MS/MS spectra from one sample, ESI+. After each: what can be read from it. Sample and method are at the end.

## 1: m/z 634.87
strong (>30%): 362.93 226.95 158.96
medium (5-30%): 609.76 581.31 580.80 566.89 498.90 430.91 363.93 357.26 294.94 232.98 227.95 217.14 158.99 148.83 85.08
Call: Likely inorganic or metal-containing ion. Confidence 0.80. Retention time: 19.9 min.

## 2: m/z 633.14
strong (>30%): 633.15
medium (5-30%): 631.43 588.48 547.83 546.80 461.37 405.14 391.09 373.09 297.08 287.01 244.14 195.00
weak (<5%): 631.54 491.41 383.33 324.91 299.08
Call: Best ion formula, uncertain: C27H30NaO16+. Retention time: 19.0 min.

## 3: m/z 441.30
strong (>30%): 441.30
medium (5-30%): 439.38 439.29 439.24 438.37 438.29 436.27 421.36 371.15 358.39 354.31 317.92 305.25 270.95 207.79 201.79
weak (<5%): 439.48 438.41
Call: Best ion formula, uncertain: C26H42NaO4+. May be an in-source fragment. Retention time: 18.8 min.

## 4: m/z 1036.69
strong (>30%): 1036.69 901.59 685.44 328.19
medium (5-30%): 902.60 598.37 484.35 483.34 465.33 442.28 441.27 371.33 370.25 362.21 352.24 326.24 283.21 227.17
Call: Ion C53H94N7O13+, likely [M+H]+ of C53H93N7O13; structure open. Confidence 0.75. Retention time: 19.5 min.

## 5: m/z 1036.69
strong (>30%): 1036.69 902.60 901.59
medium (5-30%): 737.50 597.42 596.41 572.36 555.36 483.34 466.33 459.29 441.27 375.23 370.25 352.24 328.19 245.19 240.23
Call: Ion C53H94N7O13+, likely [M+H]+ of C53H93N7O13; structure open. Confidence 0.75. Retention time: 19.6 min.

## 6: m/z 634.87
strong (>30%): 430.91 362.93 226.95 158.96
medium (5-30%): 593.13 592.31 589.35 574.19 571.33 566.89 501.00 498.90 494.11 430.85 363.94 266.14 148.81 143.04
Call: Likely inorganic or metal-containing ion. This scan alone may not settle the call. Confidence 0.76. Retention time: 19.9 min.

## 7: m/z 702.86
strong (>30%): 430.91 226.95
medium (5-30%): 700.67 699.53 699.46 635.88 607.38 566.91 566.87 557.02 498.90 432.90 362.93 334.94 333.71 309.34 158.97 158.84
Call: Probably not a sample metabolite as such: salt cluster ion, C10H6O16F6Na9+. This scan alone may not settle the call. Confidence 0.85. Retention time: 19.9 min.

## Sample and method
Source given for the study: Microbial and fungal isolates from lichen
Instrument: maXis
Run details: material: agar culture extract
Dataset: Lichen isolates
